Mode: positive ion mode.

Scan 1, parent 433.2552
81.0705 [6.8] C6H9+,
93.0703 [6.3] C7H9+,
95.0860 [6.6] C7H11+,
97.0655 [4.9] C6H9O+,
97.1016 [15.6] C7H13+,
99.0445 [5.8] C5H7O2+,
107.0858 [9.1] C8H11+,
109.1016 [9.3] C8H13+,
121.0399 [6.1],
125.0963 [27.1] C8H13O+,
139.0501 [14.1],
189.1120 [15.9] C9H17O4+,
227.1276 [28.0] C12H19O4+,
229.1429 [4.9] C12H21O4+,
245.1378 [18.3] C12H21O5+,
399.2380 [12.4],
415.2349 [7.4],
433.2572 [100.0] C23H38NaO6+ (precursor)
Call: Best ion formula, uncertain: C23H38NaO6+. Another ion of the same compound would help confirm this. (p = 0.65). RT = 4.5 min

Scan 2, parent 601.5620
240.2319 [100.0] C15H30NO+,
241.2352 [17.9],
301.2846 [44.9] C17H37N2O2+,
302.2878 [9.6]
Call: Best ion formula, uncertain: C34H73N4O4+. (p = 0.87). RT = 4.5 min.
Possible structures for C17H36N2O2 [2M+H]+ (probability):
  lauramidopropyl dimethylamine oxide, CCCCCCCCCCCC(=O)NCCC[N+](C)(C)[O-], p=0.30
  none of these, p=0.70

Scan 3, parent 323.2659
81.0704 [7.4] C6H9+,
91.0548 [5.0] C7H7+,
93.0704 [6.8] C7H9+,
95.0859 [9.2] C7H11+,
99.0445 [8.0] C5H7O2+,
99.0808 [6.3] C6H11O+,
107.0859 [8.2] C8H11+,
109.0652 [5.7] C7H9O+,
123.0806 [7.7],
137.0962 [5.6] C9H13O+,
153.0910 [6.1] C9H13O2+,
165.0907 [8.9],
262.2138 [100.0] C15H29NNaO+ (C2H7NO lost),
263.2174 [22.5],
289.1797 [9.4],
307.1904 [8.4],
308.2427 [5.1],
323.2665 [43.7] C17H36N2NaO2+ (precursor)
Call: Likely lauramidopropyl dimethylamine oxide, CCCCCCCCCCCC(=O)NCCC[N+](C)(C)[O-] or a close isomer (C17H36N2O2, [M+Na]+). Another ion of the same compound would help confirm this. (p = 0.71). RT = 4.5 min

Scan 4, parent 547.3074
83.0861 [59.7] C6H11+,
97.1016 [61.7] C7H13+,
107.0858 [32.1] C8H11+,
111.0807 [36.3] C7H11O+,
125.0962 [98.2] C8H13O+,
129.0910 [20.1] C7H13O2+,
143.0702 [42.9] C7H11O3+,
175.0966 [47.7] C8H15O4+,
189.1120 [87.3] C9H17O4+,
213.1119 [50.7] C11H17O4+,
227.1275 [100.0] C12H19O4+,
245.1379 [52.6] C12H21O5+,
341.1951 [29.2] C18H29O6+,
355.2112 [22.0] C19H31O6+,
369.2332 [24.4],
373.2220 [23.8] C19H33O7+,
511.2898 [26.6] C27H43O9+ (2 H2O lost),
529.2995 [23.4] C27H45O10+ (H2O lost)
Call: Best ion formula, uncertain: C27H47O11+. RT = 4.5 min

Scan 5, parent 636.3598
81.0705 [36.8] C6H9+,
89.0601 [36.5] C4H9O2+,
93.0703 [27.9] C7H9+,
95.0860 [35.2] C7H11+,
97.1017 [40.6] C7H13+,
105.0703 [29.2] C8H9+,
107.0858 [37.4] C8H11+,
109.0663 [23.4],
123.0819 [32.5],
125.0963 [83.5] C8H13O+,
133.0876 [24.2],
151.0753 [31.4] C9H11O2+,
189.1120 [73.9] C9H17O4+,
227.1275 [100.0] C12H19O4+,
245.1376 [42.4] C12H21O5+,
262.2132 [30.2],
323.2667 [44.4],
415.2325 [24.8] C21H35O8+
Call: Best ion formula, uncertain: C30H54NO13+. A better scan would help confirm this. (p = 0.84). RT = 4.5 min

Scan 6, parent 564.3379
83.0860 [42.8] C6H11+,
97.1015 [47.6] C7H13+,
107.0859 [32.4] C8H11+,
111.0807 [27.3] C7H11O+,
125.0962 [100.0] C8H13O+,
143.0703 [30.2] C7H11O3+,
175.0968 [40.5] C8H15O4+,
189.1122 [80.1] C9H17O4+,
213.1117 [38.4] C11H17O4+,
227.1274 [88.7] C12H19O4+,
245.1379 [59.3] C12H21O5+,
341.1960 [31.8] C18H29O6+,
359.2063 [30.2] C18H31O7+,
369.2298 [24.9],
373.2217 [22.7] C19H33O7+,
387.2450 [21.4],
511.2898 [36.4] C27H43O9+ (2 H2O + NH3 lost),
529.3002 [39.7] C27H45O10+ (H2O + NH3 lost)
Call: Best ion formula, uncertain: C27H50NO11+. RT = 4.5 min

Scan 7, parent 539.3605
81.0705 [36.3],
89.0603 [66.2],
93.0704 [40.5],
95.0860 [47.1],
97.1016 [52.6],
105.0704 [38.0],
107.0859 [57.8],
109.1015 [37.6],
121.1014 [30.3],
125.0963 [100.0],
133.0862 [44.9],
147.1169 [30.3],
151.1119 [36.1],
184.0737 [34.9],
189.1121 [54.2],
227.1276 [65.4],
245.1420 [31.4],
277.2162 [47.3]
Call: Low-mass fragments fit 151.1119 C10H15O+, 147.1169 C11H15+, 133.0862 C6H13O3+, 125.0963 C8H13O+, 121.1014 C9H13+, 109.1015 C8H13+, 107.0859 C8H11+, 105.0704 C8H9+, 97.1016 C7H13+, 95.0860 C7H11+, 93.0704 C7H9+, 89.0603 C4H9O2+, 81.0705 C6H9+. Often a marker: 133.0862 (polyethylene glycol unit), 89.0603 (polyethylene glycol unit); isomers are possible. Formula candidates: C27H55O8S+ 0.14. RT = 4.5 min

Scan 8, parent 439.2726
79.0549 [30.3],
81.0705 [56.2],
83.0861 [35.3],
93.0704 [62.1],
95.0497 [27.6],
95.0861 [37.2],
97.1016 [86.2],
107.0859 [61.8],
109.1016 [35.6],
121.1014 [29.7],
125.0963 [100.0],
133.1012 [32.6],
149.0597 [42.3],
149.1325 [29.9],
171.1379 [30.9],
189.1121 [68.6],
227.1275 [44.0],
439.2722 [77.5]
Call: Formula candidates: C21H43O7S+ 0.80. The first would be C21H42O7S as [M+H]+. Under C21H43O7S+: fragments: 227.1275 C12H19O4+, 189.1121 C9H17O4+, 171.1379 C10H19O2+, 149.1325 C11H17+, 149.0597 C9H9O2+, 133.1012 C10H13+, 125.0963 C8H13O+, 121.1014 C9H13+, 109.1016 C8H13+, 107.0859 C8H11+, 97.1016 C7H13+, 95.0861 C7H11+, 95.0497 C6H7O+, 93.0704 C7H9+, 83.0861 C6H11+, 81.0705 C6H9+, 79.0549 C6H7+. RT = 4.5 min

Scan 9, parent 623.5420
89.0603 [24.5],
93.0704 [10.8] C7H9+,
95.0859 [10.2] C7H11+,
105.0702 [12.1] C8H9+,
107.0859 [10.6] C8H11+,
109.0653 [9.3] C7H9O+,
109.1024 [8.2],
123.0807 [11.7],
125.0962 [12.8] C8H13O+,
131.0873 [8.0],
133.0860 [11.3],
133.1012 [8.9] C10H13+,
149.0981 [7.9],
227.1309 [11.9],
262.2140 [84.0] C15H29NNaO+,
263.2175 [18.2],
323.2666 [100.0],
324.2701 [21.3]
Call: Tentatively lauramidopropyl dimethylamine oxide, CCCCCCCCCCCC(=O)NCCC[N+](C)(C)[O-] or a related isomer (C17H36N2O2, [2M+Na]+). Another ion of the same compound would help confirm this. (p = 0.61). RT = 4.5 min

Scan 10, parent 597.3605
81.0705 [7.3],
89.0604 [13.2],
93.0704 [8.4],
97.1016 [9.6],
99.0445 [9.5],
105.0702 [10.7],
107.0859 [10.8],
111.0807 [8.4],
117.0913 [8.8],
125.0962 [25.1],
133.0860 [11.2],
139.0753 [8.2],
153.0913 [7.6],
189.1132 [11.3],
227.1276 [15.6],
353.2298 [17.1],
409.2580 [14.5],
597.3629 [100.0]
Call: Low-mass fragments fit 133.0860 C6H13O3+, 125.0962 C8H13O+, 117.0913 C6H13O2+, 111.0807 C7H11O+, 107.0859 C8H11+, 105.0702 C8H9+, 99.0445 C5H7O2+, 97.1016 C7H13+, 93.0704 C7H9+, 89.0604 C4H9O2+, 81.0705 C6H9+. Often a marker: 133.0860 (polyethylene glycol unit), 89.0604 (polyethylene glycol unit); isomers are possible. RT = 4.5 min

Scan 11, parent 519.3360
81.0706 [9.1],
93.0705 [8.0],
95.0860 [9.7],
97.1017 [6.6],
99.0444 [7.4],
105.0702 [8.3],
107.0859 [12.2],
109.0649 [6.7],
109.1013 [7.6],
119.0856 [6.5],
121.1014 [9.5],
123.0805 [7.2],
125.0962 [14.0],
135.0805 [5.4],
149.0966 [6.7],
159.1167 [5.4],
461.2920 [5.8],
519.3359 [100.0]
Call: Low-mass fragments fit 159.1167 C12H15+, 149.0966 C10H13O+, 135.0805 C9H11O+, 125.0962 C8H13O+, 121.1014 C9H13+, 119.0856 C9H11+, 109.1013 C8H13+, 109.0649 C7H9O+, 107.0859 C8H11+, 105.0702 C8H9+, 99.0444 C5H7O2+, 97.1017 C7H13+, 95.0860 C7H11+, 93.0705 C7H9+, 81.0706 C6H9+. RT = 4.5 min

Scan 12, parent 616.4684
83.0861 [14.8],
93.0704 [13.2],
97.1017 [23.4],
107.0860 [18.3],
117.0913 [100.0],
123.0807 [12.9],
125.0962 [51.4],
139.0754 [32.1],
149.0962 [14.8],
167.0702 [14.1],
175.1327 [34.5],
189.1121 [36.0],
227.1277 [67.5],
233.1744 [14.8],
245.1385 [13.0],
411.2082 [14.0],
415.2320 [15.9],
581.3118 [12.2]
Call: Low-mass fragments fit 149.0962 C10H13O+, 125.0962 C8H13O+, 117.0913 C6H13O2+, 107.0860 C8H11+, 97.1017 C7H13+, 93.0704 C7H9+, 83.0861 C6H11+. Formula candidates: C34H67NO6P+ 0.41; C36H62N3O5+ 0.36. RT = 4.5 min

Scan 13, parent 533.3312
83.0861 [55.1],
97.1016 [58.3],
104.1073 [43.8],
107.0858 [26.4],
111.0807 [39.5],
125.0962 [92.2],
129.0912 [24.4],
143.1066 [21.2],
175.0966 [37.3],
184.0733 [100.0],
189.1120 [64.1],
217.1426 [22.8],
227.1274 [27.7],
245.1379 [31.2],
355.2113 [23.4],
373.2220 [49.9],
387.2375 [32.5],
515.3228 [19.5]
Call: Low-mass fragments fit 143.1066 C8H15O2+, 129.0912 C7H13O2+, 125.0962 C8H13O+, 111.0807 C7H11O+, 107.0858 C8H11+, 104.1073 C5H14NO+, 97.1016 C7H13+, 83.0861 C6H11+. Often a marker: 104.1073 (choline); isomers are possible. RT = 4.5 min

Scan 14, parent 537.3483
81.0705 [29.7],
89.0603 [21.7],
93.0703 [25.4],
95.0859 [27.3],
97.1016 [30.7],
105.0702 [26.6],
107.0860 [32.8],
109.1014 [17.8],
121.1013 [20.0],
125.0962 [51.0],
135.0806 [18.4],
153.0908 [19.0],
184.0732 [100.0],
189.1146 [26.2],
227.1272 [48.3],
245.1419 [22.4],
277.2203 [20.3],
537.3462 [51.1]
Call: Low-mass fragments fit 135.0806 C9H11O+, 125.0962 C8H13O+, 121.1013 C9H13+, 109.1014 C8H13+, 107.0860 C8H11+, 105.0702 C8H9+, 97.1016 C7H13+, 95.0859 C7H11+, 93.0703 C7H9+, 89.0603 C4H9O2+, 81.0705 C6H9+. Often a marker: 89.0603 (polyethylene glycol unit); isomers are possible. RT = 4.5 min

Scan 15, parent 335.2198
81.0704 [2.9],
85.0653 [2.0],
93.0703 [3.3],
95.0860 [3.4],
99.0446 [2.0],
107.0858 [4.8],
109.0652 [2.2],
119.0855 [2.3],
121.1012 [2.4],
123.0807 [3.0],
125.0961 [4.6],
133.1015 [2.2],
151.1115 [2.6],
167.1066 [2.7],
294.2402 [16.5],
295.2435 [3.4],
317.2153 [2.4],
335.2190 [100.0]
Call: Low-mass fragments fit 133.1015 C10H13+, 125.0961 C8H13O+, 121.1012 C9H13+, 119.0855 C9H11+, 109.0652 C7H9O+, 107.0858 C8H11+, 99.0446 C5H7O2+, 95.0860 C7H11+, 93.0703 C7H9+, 85.0653 C5H9O+, 81.0704 C6H9+. RT = 4.5 min

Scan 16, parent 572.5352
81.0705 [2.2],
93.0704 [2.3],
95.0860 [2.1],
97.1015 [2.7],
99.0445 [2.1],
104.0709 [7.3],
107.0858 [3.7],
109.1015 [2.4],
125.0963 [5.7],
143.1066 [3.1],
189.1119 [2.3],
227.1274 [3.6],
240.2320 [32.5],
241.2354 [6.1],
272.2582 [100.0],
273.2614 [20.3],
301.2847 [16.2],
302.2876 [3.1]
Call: Low-mass fragments fit 125.0963 C8H13O+, 104.0709 C4H10NO2+. RT = 4.5 min

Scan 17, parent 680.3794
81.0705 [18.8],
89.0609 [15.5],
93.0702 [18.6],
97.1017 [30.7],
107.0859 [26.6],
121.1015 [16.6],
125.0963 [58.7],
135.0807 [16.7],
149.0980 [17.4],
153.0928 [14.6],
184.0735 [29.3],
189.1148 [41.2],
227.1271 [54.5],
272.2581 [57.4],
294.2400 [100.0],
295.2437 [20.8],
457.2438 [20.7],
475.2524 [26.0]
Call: Low-mass fragments fit 135.0807 C9H11O+, 125.0963 C8H13O+, 121.1015 C9H13+, 107.0859 C8H11+, 97.1017 C7H13+, 93.0702 C7H9+, 81.0705 C6H9+. RT = 4.5 min

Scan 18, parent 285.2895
81.0704 [3.8],
83.0860 [2.3],
86.0970 [1.8],
93.0702 [3.0],
95.0860 [4.0] C7H11+,
97.0653 [2.0],
99.0810 [2.2],
107.0860 [2.3],
109.1016 [3.2],
111.0808 [1.8],
121.1013 [1.9],
125.0962 [1.8],
183.1746 [2.2],
240.2319 [100.0] C15H30NO+ (C2H7N lost),
241.2352 [18.5],
249.1846 [2.8],
267.1955 [2.2],
285.2897 [57.1] C17H37N2O+ (precursor)
Call: Likely N-[3-(Dimethylamino)propyl]dodecanamide, CCCCCCCCCCCC(=O)NCCCN(C)C or a close isomer (C17H36N2O, [M+H]+). (p = 0.73). RT = 4.5 min.
Possible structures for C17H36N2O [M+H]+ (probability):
  N-[3-(Dimethylamino)propyl]dodecanamide, CCCCCCCCCCCC(=O)NCCCN(C)C, p=0.73
  none of these, p=0.27

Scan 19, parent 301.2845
95.0860 [1.5],
109.1015 [1.0],
183.1742 [2.0],
240.2320 [100.0] C15H30NO+ (C2H7NO lost),
241.2353 [20.9],
242.2380 [1.2],
301.2846 [11.8] C17H37N2O2+ (precursor)
Call: Likely lauramidopropyl dimethylamine oxide, CCCCCCCCCCCC(=O)NCCC[N+](C)(C)[O-] or a close isomer (C17H36N2O2, [M+H]+). (p = 0.76). RT = 4.6 min.
Possible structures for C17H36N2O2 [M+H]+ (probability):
  lauramidopropyl dimethylamine oxide, CCCCCCCCCCCC(=O)NCCC[N+](C)(C)[O-], p=0.76
  none of these, p=0.24

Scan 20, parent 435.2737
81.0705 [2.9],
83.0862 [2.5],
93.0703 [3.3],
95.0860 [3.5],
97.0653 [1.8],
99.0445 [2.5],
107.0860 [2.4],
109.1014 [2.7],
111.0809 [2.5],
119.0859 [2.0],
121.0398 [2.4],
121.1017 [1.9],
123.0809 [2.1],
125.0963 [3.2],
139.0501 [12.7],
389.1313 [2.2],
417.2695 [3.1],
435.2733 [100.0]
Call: The ion is C25H39O6+. A better scan would help confirm this. RT = 4.6 min

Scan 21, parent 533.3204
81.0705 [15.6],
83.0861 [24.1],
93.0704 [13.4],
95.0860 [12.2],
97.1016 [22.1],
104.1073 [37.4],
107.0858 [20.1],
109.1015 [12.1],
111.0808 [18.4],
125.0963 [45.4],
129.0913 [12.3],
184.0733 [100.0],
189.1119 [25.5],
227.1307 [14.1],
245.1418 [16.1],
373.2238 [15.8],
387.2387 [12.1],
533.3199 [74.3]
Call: Low-mass fragments fit 129.0913 C7H13O2+, 125.0963 C8H13O+, 111.0808 C7H11O+, 109.1015 C8H13+, 107.0858 C8H11+, 104.1073 C5H14NO+, 97.1016 C7H13+, 95.0860 C7H11+, 93.0704 C7H9+, 83.0861 C6H11+, 81.0705 C6H9+. Often a marker: 104.1073 (choline); isomers are possible. RT = 4.6 min

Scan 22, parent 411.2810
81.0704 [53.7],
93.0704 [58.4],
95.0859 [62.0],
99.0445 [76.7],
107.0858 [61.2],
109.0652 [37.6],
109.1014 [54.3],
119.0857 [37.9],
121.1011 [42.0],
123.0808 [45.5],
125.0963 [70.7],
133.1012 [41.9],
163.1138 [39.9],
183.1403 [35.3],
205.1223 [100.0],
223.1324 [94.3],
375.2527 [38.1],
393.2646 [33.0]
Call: Low-mass fragments fit 133.1012 C10H13+, 125.0963 C8H13O+, 121.1011 C9H13+, 119.0857 C9H11+, 109.1014 C8H13+, 109.0652 C7H9O+, 107.0858 C8H11+, 99.0445 C5H7O2+, 95.0859 C7H11+, 93.0704 C7H9+, 81.0704 C6H9+. RT = 4.6 min

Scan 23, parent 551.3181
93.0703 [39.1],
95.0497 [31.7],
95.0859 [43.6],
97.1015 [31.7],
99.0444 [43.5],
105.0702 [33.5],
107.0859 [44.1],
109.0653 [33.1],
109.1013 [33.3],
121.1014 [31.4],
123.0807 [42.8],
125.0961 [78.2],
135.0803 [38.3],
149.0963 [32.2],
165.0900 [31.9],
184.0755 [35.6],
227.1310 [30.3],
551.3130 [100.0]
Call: Low-mass fragments fit 149.0963 C10H13O+, 135.0803 C9H11O+, 125.0961 C8H13O+, 121.1014 C9H13+, 109.1013 C8H13+, 109.0653 C7H9O+, 107.0859 C8H11+, 105.0702 C8H9+, 99.0444 C5H7O2+, 97.1015 C7H13+, 95.0859 C7H11+, 95.0497 C6H7O+, 93.0703 C7H9+. Formula candidates: C25H47N2O11+ 0.19. RT = 4.6 min

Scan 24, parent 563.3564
81.0704 [6.5] C6H9+,
83.0496 [5.2] C5H7O+,
83.0860 [5.2] C6H11+,
95.0497 [5.5] C6H7O+,
95.0860 [10.0] C7H11+,
97.1018 [5.7] C7H13+,
99.0445 [7.1] C5H7O2+,
105.0703 [5.4] C8H9+,
107.0857 [8.6] C8H11+,
109.0651 [6.6] C7H9O+,
123.0421 [5.4],
123.0811 [7.6],
125.0962 [12.4] C8H13O+,
133.1013 [5.6] C10H13+,
227.1266 [5.9],
294.2406 [24.1],
383.2946 [9.2] C26H39O2+,
563.3575 [100.0] C32H51O8+ (precursor)
Call: Best ion formula, uncertain: C32H51O8+. A better scan would help confirm this. (p = 0.79). RT = 4.6 min

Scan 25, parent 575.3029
83.0861 [35.4] C6H11+,
97.1016 [33.7] C7H13+,
107.0860 [18.8] C8H11+,
111.0807 [22.3] C7H11O+,
125.0963 [55.0] C8H13O+,
139.0754 [16.0] C8H11O2+,
153.0910 [17.2] C9H13O2+,
175.0966 [34.0] C8H15O4+,
189.1121 [50.3] C9H17O4+,
213.1120 [61.6] C11H17O4+,
227.1276 [100.0] C12H19O4+,
228.1311 [15.0],
231.1258 [15.7],
245.1376 [15.6] C12H21O5+,
369.1904 [15.3] C19H29O7+,
383.2058 [19.4] C20H31O7+,
387.2009 [28.1] C19H31O8+,
401.2169 [21.0] C20H33O8+
Call: Best ion formula, uncertain: C28H47O12+. RT = 4.6 min

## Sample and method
Listed for the study as a whole: Homo sapiens, environmental samples
MS platform: Orbitrap (Q-Exactive)
Preparation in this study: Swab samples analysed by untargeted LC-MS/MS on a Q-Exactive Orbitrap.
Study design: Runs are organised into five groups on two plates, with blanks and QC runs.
This injection: material: swab
Accession: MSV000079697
